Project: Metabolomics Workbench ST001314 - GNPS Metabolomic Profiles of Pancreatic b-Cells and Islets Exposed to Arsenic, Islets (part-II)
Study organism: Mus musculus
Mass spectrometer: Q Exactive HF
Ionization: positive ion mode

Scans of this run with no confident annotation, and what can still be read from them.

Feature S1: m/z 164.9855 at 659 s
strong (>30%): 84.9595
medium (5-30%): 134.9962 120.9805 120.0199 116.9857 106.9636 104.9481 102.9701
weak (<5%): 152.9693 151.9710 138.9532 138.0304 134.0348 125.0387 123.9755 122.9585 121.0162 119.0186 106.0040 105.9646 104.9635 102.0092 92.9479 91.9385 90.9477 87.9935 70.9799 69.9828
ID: Reads as inorganic or metal-containing ion.

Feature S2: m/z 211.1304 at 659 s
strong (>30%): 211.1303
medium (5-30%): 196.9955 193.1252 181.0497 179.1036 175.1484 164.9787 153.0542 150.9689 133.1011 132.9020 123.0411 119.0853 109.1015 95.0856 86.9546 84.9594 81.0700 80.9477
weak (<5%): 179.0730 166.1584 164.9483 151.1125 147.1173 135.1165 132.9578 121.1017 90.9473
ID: Ion formula probably C10H20NaO3+.

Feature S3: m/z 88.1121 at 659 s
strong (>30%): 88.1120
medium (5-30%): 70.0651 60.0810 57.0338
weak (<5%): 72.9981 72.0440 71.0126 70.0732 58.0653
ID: Ion C5H14N+, likely [M+H]+ of C5H13N; structure open.

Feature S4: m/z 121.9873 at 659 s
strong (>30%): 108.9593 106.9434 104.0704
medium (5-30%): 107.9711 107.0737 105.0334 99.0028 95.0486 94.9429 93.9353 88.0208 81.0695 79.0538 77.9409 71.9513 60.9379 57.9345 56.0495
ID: Reads as inorganic or metal-containing ion. A better scan would help confirm this.

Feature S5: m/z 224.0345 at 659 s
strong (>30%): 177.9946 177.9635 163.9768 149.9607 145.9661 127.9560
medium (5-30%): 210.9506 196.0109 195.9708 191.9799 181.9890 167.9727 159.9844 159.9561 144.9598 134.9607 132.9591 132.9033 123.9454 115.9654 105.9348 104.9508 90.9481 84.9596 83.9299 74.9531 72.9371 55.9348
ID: Reads as inorganic or metal-containing ion.

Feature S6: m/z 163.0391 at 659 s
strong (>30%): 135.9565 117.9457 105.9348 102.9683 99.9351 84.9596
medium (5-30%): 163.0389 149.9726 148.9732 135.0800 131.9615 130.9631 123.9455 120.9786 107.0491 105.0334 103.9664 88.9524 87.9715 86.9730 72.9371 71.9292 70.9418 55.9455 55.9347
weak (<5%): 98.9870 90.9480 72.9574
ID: Reads as inorganic or metal-containing ion.

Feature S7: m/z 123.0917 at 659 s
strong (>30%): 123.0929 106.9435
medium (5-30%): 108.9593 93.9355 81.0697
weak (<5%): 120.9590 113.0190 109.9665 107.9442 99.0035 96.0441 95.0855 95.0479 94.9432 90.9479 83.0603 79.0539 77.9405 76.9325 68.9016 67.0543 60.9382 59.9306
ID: Ion formula probably C7H11N2+. The call may need more than this one scan.

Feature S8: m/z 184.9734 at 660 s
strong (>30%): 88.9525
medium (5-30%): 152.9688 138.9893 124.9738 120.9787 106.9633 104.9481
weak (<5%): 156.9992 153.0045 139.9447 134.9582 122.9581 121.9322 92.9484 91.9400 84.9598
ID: Reads as inorganic or metal-containing ion.
